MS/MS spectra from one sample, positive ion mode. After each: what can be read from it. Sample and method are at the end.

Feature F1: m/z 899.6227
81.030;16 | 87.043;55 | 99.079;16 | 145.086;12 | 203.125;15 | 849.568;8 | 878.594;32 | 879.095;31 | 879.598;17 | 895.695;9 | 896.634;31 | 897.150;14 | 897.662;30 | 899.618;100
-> Fragments with one fitting formula: 145.086 C7H13O3+. Formula: undetermined. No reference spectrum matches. Eluted at 9.5 min.

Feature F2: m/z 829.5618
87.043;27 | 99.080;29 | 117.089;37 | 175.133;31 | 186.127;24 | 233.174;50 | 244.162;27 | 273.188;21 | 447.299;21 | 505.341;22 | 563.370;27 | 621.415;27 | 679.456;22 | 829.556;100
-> Fragments with one fitting formula: 87.043 C4H7O2+. Formula: undetermined. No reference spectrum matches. Eluted at 9.0 min.

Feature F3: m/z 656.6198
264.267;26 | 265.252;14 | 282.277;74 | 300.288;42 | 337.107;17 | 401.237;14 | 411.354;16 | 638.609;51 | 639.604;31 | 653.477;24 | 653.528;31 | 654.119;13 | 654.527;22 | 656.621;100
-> Likely the lipid Cer 40:0;O4 (C40H81NO5, [M+H]+). Eluted at 9.1 min.

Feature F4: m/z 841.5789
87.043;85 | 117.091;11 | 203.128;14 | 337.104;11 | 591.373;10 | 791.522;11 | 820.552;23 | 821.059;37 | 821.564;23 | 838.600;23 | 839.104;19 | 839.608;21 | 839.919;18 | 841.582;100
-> Fragments with one fitting formula: 87.043 C4H7O2+. Formula: undetermined. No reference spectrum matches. Eluted at 9.2 min.

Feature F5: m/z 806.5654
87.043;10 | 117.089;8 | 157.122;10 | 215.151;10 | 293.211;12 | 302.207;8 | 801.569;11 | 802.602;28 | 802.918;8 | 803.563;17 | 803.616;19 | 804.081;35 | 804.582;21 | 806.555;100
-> Fragments with one fitting formula: 157.122 C9H17O2+, 87.043 C4H7O2+. Formula: undetermined. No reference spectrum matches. Eluted at 9.4 min.

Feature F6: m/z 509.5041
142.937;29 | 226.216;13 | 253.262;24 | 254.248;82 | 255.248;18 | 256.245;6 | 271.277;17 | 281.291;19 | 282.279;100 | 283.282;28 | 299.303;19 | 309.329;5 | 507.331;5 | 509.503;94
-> Tentatively N-[2-(tetradecanoylamino)ethyl]hexadecanamide, CCCCCCCCCCCCCCCC(=O)NCCNC(=O)CCCCCCCCCCCCC or a related isomer (C32H64N2O2, [M+H]+). A better scan would help confirm this. (p = 0.61). Eluted at 9.7 min.
Possible structures for C32H64N2O2 [M+H]+ (probability): N-[2-(tetradecanoylamino)ethyl]hexadecanamide, CCCCCCCCCCCCCCCC(=O)NCCNC(=O)CCCCCCCCCCCCC, p=0.61 | something else, p=0.39
Peaks: 226.216 C14H28NO+ | 254.248 C16H32NO+ | 282.279 C18H36NO+ | 509.503 C32H65N2O2+ precursor

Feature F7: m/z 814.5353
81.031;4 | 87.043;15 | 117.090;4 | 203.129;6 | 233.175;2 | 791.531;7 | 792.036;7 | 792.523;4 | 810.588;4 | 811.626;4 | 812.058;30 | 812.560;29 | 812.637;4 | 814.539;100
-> Fragments with one fitting formula: 87.043 C4H7O2+. Formula: undetermined. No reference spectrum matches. Eluted at 9.0 min.

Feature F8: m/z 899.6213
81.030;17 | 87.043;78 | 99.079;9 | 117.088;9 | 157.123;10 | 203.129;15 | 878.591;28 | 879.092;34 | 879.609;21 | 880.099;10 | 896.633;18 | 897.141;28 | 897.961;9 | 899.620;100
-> Fragments with one fitting formula: 87.043 C4H7O2+. Formula: undetermined. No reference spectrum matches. Eluted at 9.5 min.

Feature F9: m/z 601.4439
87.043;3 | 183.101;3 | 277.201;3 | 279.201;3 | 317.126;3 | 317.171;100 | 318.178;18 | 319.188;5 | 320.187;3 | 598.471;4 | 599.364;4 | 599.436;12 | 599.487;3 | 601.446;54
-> Best ion formula, uncertain: C37H61O6+. A better scan would help confirm this. Much of the strong signal is not assigned to this ion. Eluted at 9.1 min.

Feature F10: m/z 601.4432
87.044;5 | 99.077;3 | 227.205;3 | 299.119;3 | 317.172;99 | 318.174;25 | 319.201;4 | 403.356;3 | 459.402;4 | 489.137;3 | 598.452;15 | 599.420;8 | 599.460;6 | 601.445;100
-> Best ion formula, uncertain: C37H61O6+. A better scan would help confirm this. Eluted at 9.1 min.

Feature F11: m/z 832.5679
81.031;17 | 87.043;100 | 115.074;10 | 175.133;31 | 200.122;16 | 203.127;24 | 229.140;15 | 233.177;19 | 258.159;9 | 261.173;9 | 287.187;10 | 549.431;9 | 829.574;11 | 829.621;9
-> Fragments with one fitting formula: 87.043 C4H7O2+. Formula: undetermined. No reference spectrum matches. Eluted at 9.2 min.

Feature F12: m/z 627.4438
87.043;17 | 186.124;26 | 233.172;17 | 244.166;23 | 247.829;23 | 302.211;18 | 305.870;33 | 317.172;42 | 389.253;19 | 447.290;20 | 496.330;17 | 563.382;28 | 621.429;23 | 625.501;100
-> Formula: undetermined. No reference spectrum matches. Eluted at 9.6 min.

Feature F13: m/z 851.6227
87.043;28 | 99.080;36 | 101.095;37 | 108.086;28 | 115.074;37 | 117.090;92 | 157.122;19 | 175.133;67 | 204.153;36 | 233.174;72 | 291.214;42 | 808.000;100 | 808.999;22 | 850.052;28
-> Fragments with one fitting formula: 157.122 C9H17O2+, 87.043 C4H7O2+. Formula: undetermined. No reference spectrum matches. Eluted at 9.1 min.

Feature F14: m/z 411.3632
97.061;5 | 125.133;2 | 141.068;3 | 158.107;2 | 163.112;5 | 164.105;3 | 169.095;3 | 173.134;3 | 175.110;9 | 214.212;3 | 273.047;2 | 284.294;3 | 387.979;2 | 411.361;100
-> Best ion formula, uncertain: C29H47O+. A better scan would help confirm this. Eluted at 9.6 min.

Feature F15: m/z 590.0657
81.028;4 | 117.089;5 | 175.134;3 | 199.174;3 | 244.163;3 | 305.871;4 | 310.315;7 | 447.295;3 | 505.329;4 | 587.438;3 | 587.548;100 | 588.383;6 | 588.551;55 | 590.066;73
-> Reads as inorganic or metal-containing ion. A better scan would help confirm this. (p = 0.78). Eluted at 9.2 min.

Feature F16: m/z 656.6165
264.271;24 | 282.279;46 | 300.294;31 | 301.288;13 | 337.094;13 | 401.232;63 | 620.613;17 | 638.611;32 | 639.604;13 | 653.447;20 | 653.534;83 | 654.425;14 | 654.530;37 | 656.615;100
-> Best ion formula, uncertain: C40H82NO5+. Much of the strong signal is not assigned to this ion. Eluted at 9.0 min.

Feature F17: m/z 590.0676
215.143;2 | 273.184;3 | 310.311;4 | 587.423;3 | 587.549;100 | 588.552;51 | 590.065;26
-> Reads as inorganic or metal-containing ion. A better scan would help confirm this. (p = 0.78). Eluted at 9.1 min.

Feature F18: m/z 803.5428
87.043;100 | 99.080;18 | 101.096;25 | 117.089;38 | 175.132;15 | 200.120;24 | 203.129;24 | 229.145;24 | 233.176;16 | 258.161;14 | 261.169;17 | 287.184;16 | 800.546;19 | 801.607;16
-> Best ion formula, uncertain: C48H76NaO8+. A better scan would help confirm this. (p = 0.75). Eluted at 9.0 min.
Peaks: 87.043 C4H7O2+ | 99.080 C6H11O+ | 101.096 C6H13O+ | 175.132 C9H19O3+ | 200.120 C14H16O+• | 233.176 C12H25O4+ | 258.161 C17H22O2+• | 261.169 C13H25O5+

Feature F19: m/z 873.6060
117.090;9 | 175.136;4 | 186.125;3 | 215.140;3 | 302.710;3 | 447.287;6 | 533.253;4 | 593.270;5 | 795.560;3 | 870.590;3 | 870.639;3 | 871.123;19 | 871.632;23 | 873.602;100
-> Mass differences fit C6H6 to 795.560. Formula: undetermined. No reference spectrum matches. Eluted at 9.1 min.

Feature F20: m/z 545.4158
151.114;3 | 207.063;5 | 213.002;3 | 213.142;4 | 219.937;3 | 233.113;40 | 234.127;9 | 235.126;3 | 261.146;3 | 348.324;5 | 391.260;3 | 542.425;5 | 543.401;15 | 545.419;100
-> Formula: undetermined. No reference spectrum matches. Eluted at 9.2 min.

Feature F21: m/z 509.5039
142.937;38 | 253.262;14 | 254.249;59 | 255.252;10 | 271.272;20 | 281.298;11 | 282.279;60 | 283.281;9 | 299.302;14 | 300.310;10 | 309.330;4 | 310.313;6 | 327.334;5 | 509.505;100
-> The ion is C32H65N2O2+. A better scan would help confirm this. Eluted at 9.7 min.

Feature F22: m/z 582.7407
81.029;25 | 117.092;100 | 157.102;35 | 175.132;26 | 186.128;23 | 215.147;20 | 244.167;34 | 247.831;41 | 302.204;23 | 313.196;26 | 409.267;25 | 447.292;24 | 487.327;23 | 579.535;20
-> Fragments with one fitting formula: 157.102 C12H13+, 117.092 C6H13O2+. Formula: undetermined. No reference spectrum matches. Eluted at 9.2 min.

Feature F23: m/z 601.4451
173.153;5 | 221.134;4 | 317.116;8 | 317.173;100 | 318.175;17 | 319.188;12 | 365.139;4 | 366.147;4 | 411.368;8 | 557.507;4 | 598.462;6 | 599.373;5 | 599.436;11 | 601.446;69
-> Best ion formula, uncertain: C37H61O6+. A better scan would help confirm this. (p = 0.78). Eluted at 9.2 min.
Peaks: 173.153 C10H21O2+ | 317.173 C19H25O4+ | 601.446 C37H61O6+ precursor

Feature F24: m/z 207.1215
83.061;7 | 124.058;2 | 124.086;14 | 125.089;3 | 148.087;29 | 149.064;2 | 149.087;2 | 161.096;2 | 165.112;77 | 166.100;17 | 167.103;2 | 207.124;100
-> Fragments with one fitting formula: 124.086 C6H10N3+, 83.061 C4H7N2+. Formula: undetermined. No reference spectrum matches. Eluted at 9.4 min.

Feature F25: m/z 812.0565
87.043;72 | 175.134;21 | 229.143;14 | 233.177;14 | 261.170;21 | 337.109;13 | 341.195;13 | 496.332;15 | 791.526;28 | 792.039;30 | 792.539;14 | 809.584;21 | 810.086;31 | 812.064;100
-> Fragments with one fitting formula: 87.043 C4H7O2+. Formula: undetermined. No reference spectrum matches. Eluted at 9.0 min.

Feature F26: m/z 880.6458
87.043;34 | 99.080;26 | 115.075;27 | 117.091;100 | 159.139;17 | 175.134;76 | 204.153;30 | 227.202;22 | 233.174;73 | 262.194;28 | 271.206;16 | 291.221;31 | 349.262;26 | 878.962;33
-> Fragments with one fitting formula: 117.091 C6H13O2+, 87.043 C4H7O2+. Formula: undetermined. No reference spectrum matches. Eluted at 9.3 min.

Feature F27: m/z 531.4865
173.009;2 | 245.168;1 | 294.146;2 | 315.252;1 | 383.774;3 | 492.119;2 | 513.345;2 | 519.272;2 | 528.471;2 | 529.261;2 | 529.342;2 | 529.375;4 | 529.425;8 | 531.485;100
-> Best ion formula, uncertain: C32H64N2NaO2+. Another ion of the same compound would help confirm this. Eluted at 9.7 min.

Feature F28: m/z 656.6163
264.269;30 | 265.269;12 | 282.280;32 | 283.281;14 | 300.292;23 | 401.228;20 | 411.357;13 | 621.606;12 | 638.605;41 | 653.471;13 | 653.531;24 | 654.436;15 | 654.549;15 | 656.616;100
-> Tentatively the lipid Cer 40:0;O4 (C40H81NO5, [M+H]+). Eluted at 9.1 min.

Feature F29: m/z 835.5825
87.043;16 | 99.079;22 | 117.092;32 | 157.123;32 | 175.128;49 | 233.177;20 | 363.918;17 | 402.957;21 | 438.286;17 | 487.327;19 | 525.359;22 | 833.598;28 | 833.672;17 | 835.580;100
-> Fragments with one fitting formula: 117.092 C6H13O2+, 87.043 C4H7O2+. Formula: undetermined. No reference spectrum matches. Eluted at 9.6 min.

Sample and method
Organism or sample type: Homo sapiens
Acquired on: maXis
Material: feces
Data set: Danone fermentation study
MassIVE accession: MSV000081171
